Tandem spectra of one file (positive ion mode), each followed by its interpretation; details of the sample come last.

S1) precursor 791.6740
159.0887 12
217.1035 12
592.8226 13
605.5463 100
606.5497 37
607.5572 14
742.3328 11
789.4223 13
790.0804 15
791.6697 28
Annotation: No confident formula. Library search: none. Eluted at 5.1 min.

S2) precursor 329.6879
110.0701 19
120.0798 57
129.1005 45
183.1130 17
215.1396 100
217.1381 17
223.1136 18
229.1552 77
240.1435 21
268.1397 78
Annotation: By mass alone: 120.0798 C8H10N+, 110.0701 C5H8N3+. Often a marker: 120.0798 (phenylalanine immonium), 110.0701 (histidine immonium); isomers are possible. No confident formula. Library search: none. Eluted at 3.0 min.

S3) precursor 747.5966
164.0075 15
184.0736 100
185.0742 18
279.2693 9
361.2745 19
463.2459 8
604.5416 8 C35H75NO4P+
605.4835 12 C34H70O6P+
703.4709 19
704.4645 13
Annotation: Ion formula probably C41H84N2O7P+. Eluted at 11.8 min.

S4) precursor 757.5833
184.0726 100
274.0917 15
339.2874 10 C21H39O3+
362.2787 10 C19H41NO3P+
363.2871 19 C23H39O3+
364.2919 10
392.2941 9 C27H38NO+
613.5532 18
614.5568 9
754.5741 9
Annotation: Tentatively the lipid SM 37:3;O3 (C42H81N2O7P, [M+H]+). Confidence 0.60. Eluted at 7.8 min.

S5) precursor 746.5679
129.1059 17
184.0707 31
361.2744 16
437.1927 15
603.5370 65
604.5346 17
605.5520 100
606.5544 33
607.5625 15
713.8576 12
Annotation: Ion formula C41H81NO8P+; adduct and structure open. Eluted at 6.2 min.

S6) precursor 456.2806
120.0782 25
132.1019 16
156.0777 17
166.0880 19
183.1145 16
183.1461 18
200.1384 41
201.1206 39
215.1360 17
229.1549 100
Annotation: By mass alone: 132.1019 C6H14NO2+. No confident formula. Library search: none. Eluted at 3.7 min.

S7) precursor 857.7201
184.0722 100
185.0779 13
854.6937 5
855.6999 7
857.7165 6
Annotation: Ion formula probably C50H99NO7P+. The selected precursor is its M+1 isotope peak. Confidence 0.51. Eluted at 10.3 min.

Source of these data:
Source: Homo sapiens
Mass spectrometer: maXis
Extract: ethyl acetate and methanol
Clinical group: cystic fibrosis
Material: sputum
Method: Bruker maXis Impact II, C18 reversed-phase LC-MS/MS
Dataset: Longitudinal CF Sputum Samples
